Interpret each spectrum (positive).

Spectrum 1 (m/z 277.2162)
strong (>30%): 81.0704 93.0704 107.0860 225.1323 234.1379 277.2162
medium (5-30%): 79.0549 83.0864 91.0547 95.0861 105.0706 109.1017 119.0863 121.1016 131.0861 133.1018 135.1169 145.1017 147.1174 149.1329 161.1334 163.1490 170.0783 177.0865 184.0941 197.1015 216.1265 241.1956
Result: Composition C18H29O2+; not identified further. RT 5.7 min.
Annotated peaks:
  277.2162: C18H29O2+ (precursor)
  241.1956: C18H25+ (loss of 2 H2O)
  163.1490: C12H19+
  161.1334: C12H17+
  149.1329: C11H17+
  147.1174: C11H15+
  145.1017: C11H13+
  135.1169: C10H15+
  133.1018: C10H13+
  131.0861: C10H11+
  119.0863: C9H11+
  109.1017: C8H13+
  107.0860: C8H11+
  105.0706: C8H9+
  95.0861: C7H11+
  93.0704: C7H9+
  91.0547: C7H7+
  83.0864: C6H11+
  81.0704: C6H9+
  79.0549: C6H7+

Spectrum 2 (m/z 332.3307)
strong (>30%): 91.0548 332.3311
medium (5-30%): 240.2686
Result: Benzyl-dimethyl-tetradecylammonium, CCCCCCCCCCCCCC[N+](C)(C)Cc1ccccc1 or a close isomer (C23H42N, [M]+). RT 6.0 min.
Annotated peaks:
  332.3311: C23H42N+ (precursor)
  240.2686: C16H34N+ (loss of C7H8)
  91.0548: C7H7+
Candidates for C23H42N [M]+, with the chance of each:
  Benzyl-dimethyl-tetradecylammonium, CCCCCCCCCCCCCC[N+](C)(C)Cc1ccccc1, p=97%
  not listed, p=3%

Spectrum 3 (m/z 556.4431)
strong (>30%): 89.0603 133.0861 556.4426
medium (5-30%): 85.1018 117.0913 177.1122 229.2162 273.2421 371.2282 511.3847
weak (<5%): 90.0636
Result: [M+NH4]+ of C28H58O9; a weak lead is Octaethylene glycol monododecyl ether, CCCCCCCCCCCCOCCOCCOCCOCCOCCOCCOCCOCCO or something close to it. RT 6.1 min.
Annotated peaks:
  556.4426: C28H62NO9+ (precursor)
  511.3847: C26H55O9+ (loss of C2H7N)
  371.2282: C16H35O9+
  273.2421: C16H33O3+
  229.2162: C14H29O2+
  177.1122: C8H17O4+
  133.0861: C6H13O3+
  117.0913: C6H13O2+
  89.0603: C4H9O2+
  85.1018: C6H13+
Candidates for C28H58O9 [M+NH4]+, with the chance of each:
  Octaethylene glycol monododecyl ether, CCCCCCCCCCCCOCCOCCOCCOCCOCCOCCOCCOCCO, p=56%
  not listed, p=44%

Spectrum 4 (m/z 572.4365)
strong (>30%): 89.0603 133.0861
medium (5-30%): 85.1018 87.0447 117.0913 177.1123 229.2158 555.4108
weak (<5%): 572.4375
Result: [M+NH4]+ of C28H58O10; a weak lead is CCCCCCCCCCOCCOCCOCCOCCOCCOCCOCCOCCOCCO or something close to it. Class: Organooxygen compounds. RT 6.0 min.
Annotated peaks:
  572.4375: C28H62NO10+ (precursor)
  555.4108: C28H59O10+ (loss of NH3)
  229.2158: C14H29O2+
  177.1123: C8H17O4+
  133.0861: C6H13O3+
  117.0913: C6H13O2+
  89.0603: C4H9O2+
  87.0447: C4H7O2+
  85.1018: C6H13+
Candidates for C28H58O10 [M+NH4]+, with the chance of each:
  CCCCCCCCCCOCCOCCOCCOCCOCCOCCOCCOCCOCCO, p=52%
  CC(C)CCCCCCCOCCOCCOCCOCCOCCOCCOCCOCCOCCO, p=4%
  not listed, p=44%

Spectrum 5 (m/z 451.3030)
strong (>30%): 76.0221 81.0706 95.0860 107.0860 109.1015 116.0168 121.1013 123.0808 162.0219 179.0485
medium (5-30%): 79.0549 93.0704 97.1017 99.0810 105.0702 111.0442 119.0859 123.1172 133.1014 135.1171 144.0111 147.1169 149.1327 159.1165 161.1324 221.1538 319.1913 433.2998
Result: Fragments with one fitting formula: 161.1324 C12H17+, 149.1327 C11H17+, 147.1169 C11H15+, 135.1171 C10H15+, 133.1014 C10H13+, 123.1172 C9H15+, 123.0808 C8H11O+, 119.0859 C9H11+, 111.0442 C6H7O2+, 109.1015 C8H13+, 107.0860 C8H11+, 105.0702 C8H9+, 99.0810 C6H11O+, 97.1017 C7H13+, 95.0860 C7H11+, 93.0704 C7H9+, 81.0706 C6H9+, 79.0549 C6H7+. No confident formula. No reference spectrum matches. RT 5.5 min.

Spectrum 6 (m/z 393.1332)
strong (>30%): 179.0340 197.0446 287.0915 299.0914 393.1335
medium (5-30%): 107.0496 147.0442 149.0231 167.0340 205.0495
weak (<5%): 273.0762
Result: [M+H]+ of C23H20O6; a weak lead is methylphelligrin A, COc1cc2c(c(O)c1Cc1ccccc1O)C(=O)CC(c1ccc(O)cc1)O2 or something close to it. RT 5.6 min.
Annotated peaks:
  393.1335: C23H21O6+ (precursor)
  299.0914: C17H15O5+ (loss of C6H6O)
  287.0915: C16H15O5+
  273.0762: C15H13O5+
  205.0495: C11H9O4+
  197.0446: C9H9O5+
  179.0340: C9H7O4+
  167.0340: C8H7O4+
  149.0231: C8H5O3+
  147.0442: C9H7O2+
  107.0496: C7H7O+
Candidates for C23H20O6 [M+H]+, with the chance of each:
  COc1cc(O)c(Cc2ccccc2O)c(O)c1C(=O)C=Cc1ccc(O)cc1, p=17%
  methylphelligrin A, COc1cc2c(c(O)c1Cc1ccccc1O)C(=O)CC(c1ccc(O)cc1)O2, p=14%
  Methylphelligrin B, COc1cc(O)c2c(c1Cc1ccccc1O)OC(c1ccc(O)cc1)CC2=O, p=11%
  COc1cc(O)c(Cc2ccccc2O)c2c1C(=O)CC(c1ccc(O)cc1)O2 (in silico), p=10%
  not listed, p=48%

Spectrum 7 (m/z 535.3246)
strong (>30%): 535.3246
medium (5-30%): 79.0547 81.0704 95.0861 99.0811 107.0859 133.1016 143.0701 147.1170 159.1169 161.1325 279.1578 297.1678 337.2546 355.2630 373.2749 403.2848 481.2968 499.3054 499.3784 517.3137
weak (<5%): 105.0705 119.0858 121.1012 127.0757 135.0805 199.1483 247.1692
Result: Ion formula probably C30H47O8+. This scan alone may not settle the call. RT 5.6 min.
Annotated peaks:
  535.3246: C30H47O8+ (precursor)
  499.3054: C30H43O6+ (loss of 2 H2O)
  481.2968: C30H41O5+ (loss of 3 H2O)
  403.2848: C25H39O4+
  373.2749: C24H37O3+
  355.2630: C24H35O2+
  247.1692: C16H23O2+
  199.1483: C15H19+
  161.1325: C12H17+
  159.1169: C12H15+
  147.1170: C11H15+
  143.0701: C7H11O3+
  135.0805: C9H11O+
  133.1016: C10H13+
  127.0757: C7H11O2+
  119.0858: C9H11+
  107.0859: C8H11+
  105.0705: C8H9+
  99.0811: C6H11O+
  95.0861: C7H11+
  81.0704: C6H9+
  79.0547: C6H7+

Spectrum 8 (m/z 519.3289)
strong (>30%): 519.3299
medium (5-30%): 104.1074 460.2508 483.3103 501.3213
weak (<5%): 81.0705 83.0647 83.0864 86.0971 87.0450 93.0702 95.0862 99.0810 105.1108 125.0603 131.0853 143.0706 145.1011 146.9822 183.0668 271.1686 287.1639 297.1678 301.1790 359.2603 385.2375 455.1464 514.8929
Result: Precursor loses 2 H2O to 483.3103. Fragments with one fitting formula: 145.1011 C11H13+, 143.0706 C7H11O3+, 131.0853 C10H11+, 125.0603 C7H9O2+, 104.1074 C5H14NO+, 99.0810 C6H11O+, 95.0862 C7H11+, 93.0702 C7H9+, 86.0971 C5H12N+, 81.0705 C6H9+. No confident formula. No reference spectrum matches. RT 6.0 min.

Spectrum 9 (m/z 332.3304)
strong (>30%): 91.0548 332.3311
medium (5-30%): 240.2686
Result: Benzyl-dimethyl-tetradecylammonium, CCCCCCCCCCCCCC[N+](C)(C)Cc1ccccc1 or a close isomer (C23H42N, [M]+). Class: Benzene and substituted derivatives. RT 5.9 min.
Annotated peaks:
  332.3311: C23H42N+ (precursor)
  240.2686: C16H34N+ (loss of C7H8)
  91.0548: C7H7+
Candidates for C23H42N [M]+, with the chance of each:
  Benzyl-dimethyl-tetradecylammonium, CCCCCCCCCCCCCC[N+](C)(C)Cc1ccccc1, p=97%
  not listed, p=3%

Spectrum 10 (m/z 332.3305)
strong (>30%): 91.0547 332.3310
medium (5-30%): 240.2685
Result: Benzyl-dimethyl-tetradecylammonium, CCCCCCCCCCCCCC[N+](C)(C)Cc1ccccc1 or a close isomer (C23H42N, [M]+). Class: Benzene and substituted derivatives. RT 5.7 min.
Annotated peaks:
  332.3310: C23H42N+ (precursor)
  240.2685: C16H34N+ (loss of C7H8)
  91.0547: C7H7+
Candidates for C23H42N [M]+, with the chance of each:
  Benzyl-dimethyl-tetradecylammonium, CCCCCCCCCCCCCC[N+](C)(C)Cc1ccccc1, p=97%
  not listed, p=3%

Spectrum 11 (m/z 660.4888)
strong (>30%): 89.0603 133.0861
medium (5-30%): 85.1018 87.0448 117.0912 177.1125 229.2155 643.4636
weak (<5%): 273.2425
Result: [M+NH4]+ of C32H66O12; a weak lead is CCCCCCCCCCOCCOCCOCCOCCOCCOCCOCCOCCOCCOCCOCCO or something close to it. RT 6.0 min.
Annotated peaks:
  643.4636: C32H67O12+ (loss of NH3)
  273.2425: C16H33O3+
  177.1125: C8H17O4+
  133.0861: C6H13O3+
  117.0912: C6H13O2+
  89.0603: C4H9O2+
  87.0448: C4H7O2+
  85.1018: C6H13+
Candidates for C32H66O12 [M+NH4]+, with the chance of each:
  CCCCCCCCCCOCCOCCOCCOCCOCCOCCOCCOCCOCCOCCOCCO, p=59%
  not listed, p=41%

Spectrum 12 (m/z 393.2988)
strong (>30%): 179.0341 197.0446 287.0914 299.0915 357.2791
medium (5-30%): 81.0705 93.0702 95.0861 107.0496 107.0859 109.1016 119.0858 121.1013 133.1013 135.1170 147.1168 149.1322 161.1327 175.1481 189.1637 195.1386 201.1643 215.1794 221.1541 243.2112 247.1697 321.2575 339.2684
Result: Likely Deoxycholic acid, CC(CCC(=O)O)C1CCC2C3CCC4CC(O)CCC4(C)C3CC(O)C12C or a close isomer (C24H40O4, [M+H]+). RT 5.7 min.
Annotated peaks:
  357.2791: C24H37O2+ (loss of 2 H2O)
  339.2684: C24H35O+ (loss of 3 H2O)
  321.2575: C24H33+ (loss of H8O4)
  247.1697: C16H23O2+
  243.2112: C18H27+
  221.1541: C14H21O2+
  215.1794: C16H23+
  201.1643: C15H21+
  195.1386: C12H19O2+
  189.1637: C14H21+
  175.1481: C13H19+
  161.1327: C12H17+
  149.1322: C11H17+
  147.1168: C11H15+
  135.1170: C10H15+
  133.1013: C10H13+
  119.0858: C9H11+
  109.1016: C8H13+
  107.0859: C8H11+
  107.0496: C7H7O+
  95.0861: C7H11+
  93.0702: C7H9+
  81.0705: C6H9+
Candidates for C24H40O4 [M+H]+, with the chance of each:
  Deoxycholic acid, CC(CCC(=O)O)C1CCC2C3CCC4CC(O)CCC4(C)C3CC(O)C12C, p=31%
  Hyodeoxycholic acid, CC(CCC(=O)O)C1CCC2C3CC(O)C4CC(O)CCC4(C)C3CCC12C, p=14%
  11beta,12beta-Dihydroxy-5beta-cholan-24-oic Acid, CC(CCC(=O)O)C1CCC2C3CCC4CCCCC4(C)C3C(O)C(O)C12C, p=7%
  CC(CCC(=O)O)C1CCC2C1C(C)CC1C2C(O)CC2CC(O)CCC21C, p=6%
  CC(CCC(=O)O)C1CCC2C3CCC4CC(O)CCC4(C)C3C(O)CC12C, p=6%
  not listed, p=36%

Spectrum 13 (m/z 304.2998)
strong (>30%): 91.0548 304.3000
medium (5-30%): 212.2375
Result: Benzododecinium, CCCCCCCCCCCC[N+](C)(C)Cc1ccccc1 or a close isomer (C21H38N, [M]+). RT 5.6 min.
Annotated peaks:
  304.3000: C21H38N+ (precursor)
  212.2375: C14H30N+ (loss of C7H8)
  91.0548: C7H7+
Candidates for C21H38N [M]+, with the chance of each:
  Benzododecinium, CCCCCCCCCCCC[N+](C)(C)Cc1ccccc1, p=97%
  not listed, p=3%

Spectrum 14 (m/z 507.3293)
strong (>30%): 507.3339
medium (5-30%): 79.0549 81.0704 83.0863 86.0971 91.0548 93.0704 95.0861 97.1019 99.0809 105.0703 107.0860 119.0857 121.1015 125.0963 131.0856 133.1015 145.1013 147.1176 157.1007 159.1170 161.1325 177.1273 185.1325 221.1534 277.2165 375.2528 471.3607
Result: Fragments with one fitting formula: 161.1325 C12H17+, 159.1170 C12H15+, 147.1176 C11H15+, 145.1013 C11H13+, 133.1015 C10H13+, 131.0856 C10H11+, 125.0963 C8H13O+, 119.0857 C9H11+, 107.0860 C8H11+, 105.0703 C8H9+, 99.0809 C6H11O+, 97.1019 C7H13+, 95.0861 C7H11+, 93.0704 C7H9+, 91.0548 C7H7+, 86.0971 C5H12N+, 83.0863 C6H11+, 81.0704 C6H9+, 79.0549 C6H7+. No confident formula. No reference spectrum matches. RT 5.9 min.

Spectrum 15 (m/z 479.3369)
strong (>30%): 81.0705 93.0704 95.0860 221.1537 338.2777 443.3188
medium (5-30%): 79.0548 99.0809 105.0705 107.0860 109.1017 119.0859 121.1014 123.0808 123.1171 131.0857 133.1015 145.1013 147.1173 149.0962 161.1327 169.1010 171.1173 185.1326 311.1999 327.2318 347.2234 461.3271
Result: Ion formula probably C28H47O6+. Another ion of the same compound would help confirm this. RT 5.8 min.
Annotated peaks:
  461.3271: C28H45O5+ (loss of H2O)
  347.2234: C21H31O4+
  221.1537: C14H21O2+
  185.1326: C14H17+
  171.1173: C13H15+
  169.1010: C13H13+
  161.1327: C12H17+
  149.0962: C10H13O+
  147.1173: C11H15+
  145.1013: C11H13+
  133.1015: C10H13+
  131.0857: C10H11+
  123.1171: C9H15+
  123.0808: C8H11O+
  119.0859: C9H11+
  109.1017: C8H13+
  107.0860: C8H11+
  105.0705: C8H9+
  99.0809: C6H11O+
  95.0860: C7H11+
  93.0704: C7H9+
  81.0705: C6H9+
  79.0548: C6H7+

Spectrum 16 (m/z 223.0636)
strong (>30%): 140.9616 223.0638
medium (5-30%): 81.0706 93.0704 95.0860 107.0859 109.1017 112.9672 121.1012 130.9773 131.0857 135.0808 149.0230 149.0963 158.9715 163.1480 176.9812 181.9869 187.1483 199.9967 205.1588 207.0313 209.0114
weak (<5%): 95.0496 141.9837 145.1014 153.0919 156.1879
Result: Fragments with one fitting formula: 135.0808 C9H11O+, 131.0857 C10H11+, 107.0859 C8H11+, 95.0860 C7H11+, 95.0496 C6H7O+, 93.0704 C7H9+, 81.0706 C6H9+. No confident formula. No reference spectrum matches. RT 5.9 min.

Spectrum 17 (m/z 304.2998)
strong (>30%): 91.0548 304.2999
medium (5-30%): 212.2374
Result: Benzododecinium, CCCCCCCCCCCC[N+](C)(C)Cc1ccccc1 or a close isomer (C21H38N, [M]+). Class: Benzene and substituted derivatives. RT 5.5 min.
Annotated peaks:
  304.2999: C21H38N+ (precursor)
  212.2374: C14H30N+ (loss of C7H8)
  91.0548: C7H7+
Candidates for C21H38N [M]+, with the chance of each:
  Benzododecinium, CCCCCCCCCCCC[N+](C)(C)Cc1ccccc1, p=97%
  not listed, p=3%

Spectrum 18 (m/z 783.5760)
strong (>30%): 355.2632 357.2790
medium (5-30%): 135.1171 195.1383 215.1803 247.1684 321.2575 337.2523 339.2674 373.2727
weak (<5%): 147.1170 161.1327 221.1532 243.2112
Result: Ion formula probably C48H79O8+. RT 5.8 min.
Annotated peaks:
  357.2790: C24H37O2+
  355.2632: C24H35O2+
  337.2523: C24H33O+
  321.2575: C24H33+
  243.2112: C18H27+
  221.1532: C14H21O2+
  215.1803: C16H23+
  195.1383: C12H19O2+
  161.1327: C12H17+
  147.1170: C11H15+
  135.1171: C10H15+
Candidates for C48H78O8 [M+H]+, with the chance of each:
  CC(CCC(=O)O)C1CCC2C3C(O)CC4CC(OC(=O)CCC(C)C5CCC6C7C(O)CC8CC(O)CCC8(C)C7CC(O)C56C)CCC4(C)C3CCC12C, p=8%
  CC(CCC(=O)OC1CCC2(C)C(C1)CC(O)C1C2CC(O)C2(C)C(C(C)CCC(=O)O)CCC12)C1CCC2C3CCC4CC(O)CCC4(C)C3CC(O)C12C, p=3%
  not listed, p=89%

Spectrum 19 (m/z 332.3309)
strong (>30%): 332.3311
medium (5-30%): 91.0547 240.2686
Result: Benzyl-dimethyl-tetradecylammonium, CCCCCCCCCCCCCC[N+](C)(C)Cc1ccccc1 or a close isomer (C23H42N, [M]+). RT 5.8 min.
Annotated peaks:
  332.3311: C23H42N+ (precursor)
  240.2686: C16H34N+ (loss of C7H8)
  91.0547: C7H7+
Candidates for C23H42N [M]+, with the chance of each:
  Benzyl-dimethyl-tetradecylammonium, CCCCCCCCCCCCCC[N+](C)(C)Cc1ccccc1, p=97%
  not listed, p=3%

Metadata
Organism or sample type: Mus musculus
Instrument: Q Exactive
Diet phase: returned to normal diet
Health: healthy
Treatment: iron-supplemented diet (0.6% Fe)
Material: feces
Time: day 75
Method: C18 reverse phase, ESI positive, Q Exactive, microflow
Extract: methanol-water (4:1)
Title: 09182020 Mouse diet study microflow
